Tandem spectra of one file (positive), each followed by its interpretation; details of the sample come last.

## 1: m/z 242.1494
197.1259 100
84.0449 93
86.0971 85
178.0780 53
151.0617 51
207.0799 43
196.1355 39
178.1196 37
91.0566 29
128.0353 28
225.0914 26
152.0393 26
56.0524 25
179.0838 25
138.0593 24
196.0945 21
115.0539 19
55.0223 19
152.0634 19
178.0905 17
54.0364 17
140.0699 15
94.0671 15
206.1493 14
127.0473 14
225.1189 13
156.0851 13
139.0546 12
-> Low-mass fragments fit 128.0353 C5H6NO3+, 86.0971 C5H12N+, 84.0449 C4H6NO+. Formula: undetermined. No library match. It comes off at 3.5 min.

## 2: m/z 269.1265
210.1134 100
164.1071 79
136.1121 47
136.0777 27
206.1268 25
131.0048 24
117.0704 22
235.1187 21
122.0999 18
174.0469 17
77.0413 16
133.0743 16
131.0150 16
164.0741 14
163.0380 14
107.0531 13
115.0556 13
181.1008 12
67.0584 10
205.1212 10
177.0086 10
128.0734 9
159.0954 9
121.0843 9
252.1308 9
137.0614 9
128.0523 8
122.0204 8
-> Low-mass fragments fit 136.1121 C9H14N+, 117.0704 C9H9+, 115.0556 C9H7+. Formula: undetermined. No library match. It comes off at 3.5 min.

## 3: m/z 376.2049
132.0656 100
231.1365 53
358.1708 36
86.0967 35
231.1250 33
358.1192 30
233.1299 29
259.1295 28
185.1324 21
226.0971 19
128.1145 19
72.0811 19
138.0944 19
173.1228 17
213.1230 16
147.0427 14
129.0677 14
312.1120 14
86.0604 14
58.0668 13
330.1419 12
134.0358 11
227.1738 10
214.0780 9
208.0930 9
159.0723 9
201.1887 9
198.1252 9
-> Low-mass fragments fit 132.0656 C5H10NO3+, 86.0967 C5H12N+, 86.0604 C4H8NO+, 72.0811 C4H10N+. Formula: undetermined. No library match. It comes off at 3.5 min.

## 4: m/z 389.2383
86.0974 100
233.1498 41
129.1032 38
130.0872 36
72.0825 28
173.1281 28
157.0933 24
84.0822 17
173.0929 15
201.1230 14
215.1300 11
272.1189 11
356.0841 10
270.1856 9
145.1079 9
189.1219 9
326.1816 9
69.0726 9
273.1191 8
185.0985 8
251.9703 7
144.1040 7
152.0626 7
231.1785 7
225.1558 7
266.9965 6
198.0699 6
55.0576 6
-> Ion formula probably C17H33N4O6+. This scan alone may not settle the call. Estimated probability 0.73. It comes off at 3.5 min.
Possible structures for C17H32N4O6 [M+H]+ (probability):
CCC(C)C(NC(=O)C(N)CO)C(=O)NC(C(=O)NC(C)C(=O)O)C(C)C, p=0.11
other, p=0.89
Assigned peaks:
273.1191 C10H17N4O5+ (C7H16O lost)
233.1498 C10H21N2O4+ (C7H12N2O2 lost)
225.1558 C7H21N4O4+ (C10H12O2 lost)
215.1300 C14H17NO+•
201.1230 C9H17N2O3+ (C8H16N2O3 lost)
173.1281 C8H17N2O2+
173.0929 C7H13N2O3+
145.1079 C5H13N4O+
130.0872 C6H12NO2+
129.1032 C6H13N2O+
86.0974 C5H12N+

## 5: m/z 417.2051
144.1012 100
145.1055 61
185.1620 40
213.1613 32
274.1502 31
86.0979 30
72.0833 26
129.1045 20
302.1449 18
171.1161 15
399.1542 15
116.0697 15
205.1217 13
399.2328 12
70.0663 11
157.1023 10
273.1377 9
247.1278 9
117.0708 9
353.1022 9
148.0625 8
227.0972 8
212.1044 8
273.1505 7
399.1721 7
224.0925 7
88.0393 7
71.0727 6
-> Low-mass fragments fit 157.1023 C12H13+, 117.0708 C9H9+, 88.0393 C3H6NO2+, 70.0663 C4H8N+. Formula: undetermined. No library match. It comes off at 3.5 min.

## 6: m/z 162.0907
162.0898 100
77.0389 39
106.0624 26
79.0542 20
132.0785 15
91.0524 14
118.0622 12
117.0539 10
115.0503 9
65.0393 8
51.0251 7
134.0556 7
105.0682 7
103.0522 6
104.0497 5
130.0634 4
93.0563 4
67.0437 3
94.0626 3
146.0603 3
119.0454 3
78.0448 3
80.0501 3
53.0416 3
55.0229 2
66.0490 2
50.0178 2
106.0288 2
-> Low-mass fragments fit 104.0497 C7H6N+, 80.0501 C5H6N+, 79.0542 C6H7+, 77.0389 C6H5+, 65.0393 C5H5+. Formula: undetermined. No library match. It comes off at 3.5 min.

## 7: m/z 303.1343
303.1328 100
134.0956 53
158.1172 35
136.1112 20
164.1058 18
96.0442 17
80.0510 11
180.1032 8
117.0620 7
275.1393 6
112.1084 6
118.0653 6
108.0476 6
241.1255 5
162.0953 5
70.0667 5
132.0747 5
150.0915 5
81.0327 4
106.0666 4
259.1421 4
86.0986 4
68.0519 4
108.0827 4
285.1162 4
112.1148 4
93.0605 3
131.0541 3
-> Neutral losses: CO to 275.1393. Low-mass fragments fit 118.0653 C8H8N+. Formula: undetermined. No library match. It comes off at 3.5 min.

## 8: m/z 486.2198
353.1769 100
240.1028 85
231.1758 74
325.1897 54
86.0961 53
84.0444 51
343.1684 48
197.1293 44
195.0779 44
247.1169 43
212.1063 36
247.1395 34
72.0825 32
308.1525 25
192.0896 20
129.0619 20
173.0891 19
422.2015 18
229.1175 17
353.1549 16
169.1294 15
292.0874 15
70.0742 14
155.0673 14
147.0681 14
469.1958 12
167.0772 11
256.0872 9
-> Neutral losses: NH3 to 469.1958. Low-mass fragments fit 86.0961 C5H12N+, 84.0444 C4H6NO+. Formula: undetermined. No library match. It comes off at 3.5 min.

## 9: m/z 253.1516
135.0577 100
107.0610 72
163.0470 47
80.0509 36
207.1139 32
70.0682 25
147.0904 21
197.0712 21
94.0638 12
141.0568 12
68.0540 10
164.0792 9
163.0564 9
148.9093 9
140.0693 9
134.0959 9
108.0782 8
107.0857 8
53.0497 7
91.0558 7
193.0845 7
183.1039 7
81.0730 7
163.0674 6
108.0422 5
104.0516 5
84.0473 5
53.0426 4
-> Composition C11H22N2NaO3+; not identified further. This ion alone may not settle the call. Some main peaks are unassigned, so the spectrum may be mixed. It comes off at 3.5 min.

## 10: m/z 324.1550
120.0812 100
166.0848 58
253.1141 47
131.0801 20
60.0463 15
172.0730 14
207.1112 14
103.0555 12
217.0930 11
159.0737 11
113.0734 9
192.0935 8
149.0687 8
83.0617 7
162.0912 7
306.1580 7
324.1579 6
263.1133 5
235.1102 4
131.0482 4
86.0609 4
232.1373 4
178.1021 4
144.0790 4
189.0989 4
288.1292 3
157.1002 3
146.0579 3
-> [M+H]+ of C15H21N3O5; probably Ala-Ser-Phe, CC(N)C(=O)NC(CO)C(=O)NC(Cc1ccccc1)C(=O)O or a near isomer. Class: Polypeptides. Estimated probability 0.74. It comes off at 3.5 min.
Possible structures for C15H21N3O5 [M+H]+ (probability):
Ala-Ser-Phe, CC(N)C(=O)NC(CO)C(=O)NC(Cc1ccccc1)C(=O)O, p=0.74
other, p=0.26
Assigned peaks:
324.1579 precursor
172.0730 C6H10N3O3+ (C9H12O2 lost)
162.0912 C10H12NO+ (C5H10N2O4 lost)
120.0812 C8H10N+
103.0555 C8H7+
86.0609 C4H8NO+
83.0617 C4H7N2+

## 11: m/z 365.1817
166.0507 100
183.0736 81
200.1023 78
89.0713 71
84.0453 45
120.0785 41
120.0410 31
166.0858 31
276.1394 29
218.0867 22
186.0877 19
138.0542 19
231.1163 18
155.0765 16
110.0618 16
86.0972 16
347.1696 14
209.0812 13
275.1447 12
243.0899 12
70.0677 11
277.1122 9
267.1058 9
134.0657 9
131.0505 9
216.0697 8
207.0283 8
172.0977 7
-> Tentatively Ala-Gln-Phe, CC(N)C(=O)NC(CCC(N)=O)C(=O)NC(Cc1ccccc1)C(=O)O or a related isomer (C17H24N4O5, [M+H]+). Estimated probability 0.68. It comes off at 3.5 min.
Possible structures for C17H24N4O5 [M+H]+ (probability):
Ala-Gln-Phe, CC(N)C(=O)NC(CCC(N)=O)C(=O)NC(Cc1ccccc1)C(=O)O, p=0.68
other, p=0.32
Assigned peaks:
276.1394 C17H16N4+•
243.0899 C14H13NO3+•
209.0812 C11H13O4+ (C6H12N4O lost)
207.0283 C10H7O5+ (C7H18N4 lost)
200.1023 C8H14N3O3+ (C9H11NO2 lost)
186.0877 C7H12N3O3+ (C10H13NO2 lost)
172.0977 C8H14NO3+ (C9H11N3O2 lost)
166.0858 C9H12NO2+ (C8H13N3O3 lost)
166.0507 C8H8NO3+ (C9H17N3O2 lost)
131.0505 C9H7O+
89.0713 C3H9N2O+
86.0972 C5H12N+
84.0453 C4H6NO+

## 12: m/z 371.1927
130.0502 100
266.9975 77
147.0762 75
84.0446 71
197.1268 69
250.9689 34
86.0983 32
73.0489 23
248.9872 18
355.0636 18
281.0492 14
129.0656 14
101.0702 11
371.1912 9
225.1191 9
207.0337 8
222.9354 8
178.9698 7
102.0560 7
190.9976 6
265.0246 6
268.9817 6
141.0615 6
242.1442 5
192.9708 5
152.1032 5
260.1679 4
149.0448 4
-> Likely formula C16H26N4O6 ([M+H]+, ion C16H27N4O6+). It comes off at 3.5 min.

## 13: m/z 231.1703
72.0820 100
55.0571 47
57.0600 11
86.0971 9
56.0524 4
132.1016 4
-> Tentatively Valylleucine, CC(C)CC(NC(=O)C(N)C(C)C)C(=O)O or a related isomer (C11H22N2O3, [M+H]+). Class: Carboxylic acids and derivatives. Estimated probability 0.53. It comes off at 3.5 min.
Possible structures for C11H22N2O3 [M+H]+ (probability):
Valylleucine, CC(C)CC(NC(=O)C(N)C(C)C)C(=O)O, p=0.53
ValylIsoleucine, CCC(C)C(NC(=O)C(N)C(C)C)C(=O)O, p=0.04
other, p=0.43
Assigned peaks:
132.1016 C6H14NO2+ (C5H9NO lost)
86.0971 C5H12N+ (C6H11NO3 lost)
72.0820 C4H10N+ (C7H13NO3 lost)

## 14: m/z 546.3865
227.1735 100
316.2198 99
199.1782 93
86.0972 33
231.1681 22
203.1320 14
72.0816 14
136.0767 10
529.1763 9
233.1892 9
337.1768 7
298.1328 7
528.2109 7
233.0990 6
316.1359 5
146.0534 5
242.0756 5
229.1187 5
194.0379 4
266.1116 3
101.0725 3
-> Low-mass fragments fit 136.0767 C8H10NO+, 86.0972 C5H12N+, 72.0816 C4H10N+. Formula: undetermined. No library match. It comes off at 3.5 min.

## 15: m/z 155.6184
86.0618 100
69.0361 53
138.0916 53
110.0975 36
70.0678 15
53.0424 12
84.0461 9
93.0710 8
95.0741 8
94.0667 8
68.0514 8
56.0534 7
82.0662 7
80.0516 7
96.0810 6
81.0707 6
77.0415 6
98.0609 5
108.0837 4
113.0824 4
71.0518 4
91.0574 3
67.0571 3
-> Formula: undetermined. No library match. It comes off at 3.5 min.

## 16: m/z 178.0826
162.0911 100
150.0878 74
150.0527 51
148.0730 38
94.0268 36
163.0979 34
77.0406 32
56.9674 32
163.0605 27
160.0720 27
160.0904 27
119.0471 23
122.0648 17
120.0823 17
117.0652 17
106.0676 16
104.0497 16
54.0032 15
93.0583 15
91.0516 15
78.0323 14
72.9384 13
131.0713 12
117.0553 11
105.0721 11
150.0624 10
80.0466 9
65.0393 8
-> Ion formula probably C8H13NNaO2+. This ion alone may not settle the call. It comes off at 3.5 min.

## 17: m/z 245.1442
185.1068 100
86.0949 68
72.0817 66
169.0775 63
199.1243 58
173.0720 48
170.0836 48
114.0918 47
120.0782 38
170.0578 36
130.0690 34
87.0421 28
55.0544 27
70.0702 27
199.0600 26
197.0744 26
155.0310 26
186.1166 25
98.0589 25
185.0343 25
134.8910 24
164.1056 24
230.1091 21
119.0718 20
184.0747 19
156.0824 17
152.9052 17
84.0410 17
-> Low-mass fragments fit 72.0817 C4H10N+. Formula: undetermined. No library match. It comes off at 3.6 min.

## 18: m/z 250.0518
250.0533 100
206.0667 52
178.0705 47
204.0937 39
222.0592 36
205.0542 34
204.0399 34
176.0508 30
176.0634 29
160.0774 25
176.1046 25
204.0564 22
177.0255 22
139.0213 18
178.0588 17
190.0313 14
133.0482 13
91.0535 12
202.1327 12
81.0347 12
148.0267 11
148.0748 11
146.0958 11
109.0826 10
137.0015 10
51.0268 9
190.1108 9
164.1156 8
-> Neutral losses: C2H4O2 to 190.0313. Low-mass fragments fit 81.0347 C5H5O+. Formula: undetermined. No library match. It comes off at 3.6 min.

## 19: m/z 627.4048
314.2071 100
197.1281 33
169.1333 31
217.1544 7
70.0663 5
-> Ion formula probably C30H55N6O8+. This ion alone may not settle the call. Estimated probability 0.67. It comes off at 3.6 min.
Assigned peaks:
314.2071 C15H28N3O4+
217.1544 C10H21N2O3+
197.1281 C10H17N2O2+
169.1333 C9H17N2O+
70.0663 C4H8N+

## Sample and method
Source given for the study: vinegar
MS platform: Agilent 5977B,  TripleTOF5600
Material: commercial vinegar
Title: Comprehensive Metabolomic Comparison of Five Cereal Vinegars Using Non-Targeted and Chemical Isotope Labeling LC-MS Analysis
Keywords: GC-MS, LC-MS
